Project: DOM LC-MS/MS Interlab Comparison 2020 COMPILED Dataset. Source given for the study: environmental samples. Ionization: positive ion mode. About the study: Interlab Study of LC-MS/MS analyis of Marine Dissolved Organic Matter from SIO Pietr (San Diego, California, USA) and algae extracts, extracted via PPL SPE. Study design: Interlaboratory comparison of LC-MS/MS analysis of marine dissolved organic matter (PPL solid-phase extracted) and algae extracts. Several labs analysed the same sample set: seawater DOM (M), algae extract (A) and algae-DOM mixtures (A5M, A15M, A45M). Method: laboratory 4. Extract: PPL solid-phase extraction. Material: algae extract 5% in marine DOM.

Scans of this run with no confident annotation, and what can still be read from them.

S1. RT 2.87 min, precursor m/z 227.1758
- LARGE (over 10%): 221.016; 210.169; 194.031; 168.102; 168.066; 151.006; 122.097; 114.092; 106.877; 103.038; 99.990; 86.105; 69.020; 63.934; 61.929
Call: Tentative composition C12H23N2O2+. This scan alone may not settle the call. Some main peaks are unassigned, so the spectrum may be mixed.

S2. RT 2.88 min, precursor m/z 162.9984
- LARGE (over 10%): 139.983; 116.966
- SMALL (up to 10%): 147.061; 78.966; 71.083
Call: Reads as inorganic or metal-containing ion. This scan alone may not settle the call.

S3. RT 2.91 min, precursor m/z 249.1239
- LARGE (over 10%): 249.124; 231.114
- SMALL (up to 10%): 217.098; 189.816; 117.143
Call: The ion is C13H17N2O3+. This scan alone may not settle the call.
